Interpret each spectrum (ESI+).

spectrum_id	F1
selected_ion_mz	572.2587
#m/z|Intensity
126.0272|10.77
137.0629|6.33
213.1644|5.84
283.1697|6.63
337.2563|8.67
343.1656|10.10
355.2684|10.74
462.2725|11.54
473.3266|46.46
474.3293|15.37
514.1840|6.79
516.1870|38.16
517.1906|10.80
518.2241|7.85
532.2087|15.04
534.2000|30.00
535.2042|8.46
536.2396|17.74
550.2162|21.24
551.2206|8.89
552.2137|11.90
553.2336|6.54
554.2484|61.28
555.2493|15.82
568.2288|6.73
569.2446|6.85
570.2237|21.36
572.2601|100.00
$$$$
Mass differences fit H2O to 554.2484, 2 H2O to 536.2396, 3 H2O to 518.2241. tR 4.6 min.

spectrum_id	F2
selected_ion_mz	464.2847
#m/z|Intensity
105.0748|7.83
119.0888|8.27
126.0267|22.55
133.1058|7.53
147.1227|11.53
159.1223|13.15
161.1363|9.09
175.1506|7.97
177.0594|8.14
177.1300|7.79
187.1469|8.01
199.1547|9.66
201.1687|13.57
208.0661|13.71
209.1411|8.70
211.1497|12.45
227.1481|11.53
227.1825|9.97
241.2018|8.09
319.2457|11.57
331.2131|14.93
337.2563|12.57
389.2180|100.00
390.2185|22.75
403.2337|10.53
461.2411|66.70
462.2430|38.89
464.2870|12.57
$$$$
Tentative composition C26H42NO4S+. tR 4.6 min.
Fragment ions: 464.2870 = C26H42NO4S+ (precursor); 403.2337 = C24H35O3S+ (loss of C2H7NO); 389.2180 = C23H33O3S+ (loss of C3H9NO); 331.2131 = C21H31OS+; 241.2018 = C15H29S+; 227.1481 = C13H23OS+; 211.1497 = C16H19+; 208.0661 = C7H14NO4S+; 201.1687 = C12H25S+; 177.0594 = C7H13O3S+; 161.1363 = C9H21S+; 159.1223 = C9H19S+; 133.1058 = C7H17S+; 119.0888 = C6H15S+; 105.0748 = C5H13S+

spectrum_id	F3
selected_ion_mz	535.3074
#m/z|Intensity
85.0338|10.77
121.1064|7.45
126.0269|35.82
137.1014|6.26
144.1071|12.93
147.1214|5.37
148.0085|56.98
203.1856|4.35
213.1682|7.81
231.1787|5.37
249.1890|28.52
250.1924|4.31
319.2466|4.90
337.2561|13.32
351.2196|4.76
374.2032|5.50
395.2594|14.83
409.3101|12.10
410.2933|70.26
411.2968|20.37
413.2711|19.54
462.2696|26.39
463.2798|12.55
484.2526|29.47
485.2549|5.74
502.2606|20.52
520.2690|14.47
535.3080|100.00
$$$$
Tentative composition C25H47N2O8S+. tR 4.6 min.
Possible structures for C25H46N2O8S [M+H]+ (probability): 22% C[N+](C)(C)CC(CC(=O)[O-])OC(=O)CCCCCCCC=CCCCCCC(=O)NCCS(=O)(=O)O (in silico); 78% not listed
Fragment ions: 535.3080 = C25H47N2O8S+ (precursor); 463.2798 = C25H39N2O6+ (loss of H8O2S); 374.2032 = C18H32NO5S+; 249.1890 = C13H29O2S+; 231.1787 = C13H27OS+; 213.1682 = C13H25S+; 203.1856 = C12H27S+; 148.0085 = C4H6NO3S+; 147.1214 = C8H19S+

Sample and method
Source: Mus musculus
MS platform: impact
Health: Chagas disease (infected)
Latitude and longitude as deposited: 32.84 N, 117.26 W
Time: day 14 post-infection
Extract: 50% methanol
Treatment: Trypanosoma cruzi infection (CL+Luc)
Material: feces
Method: LC-MS C18 positive ESI, maXis Impact
Infection phase: post
Tags: Chagas, fecal, Trypanosoma cruzi
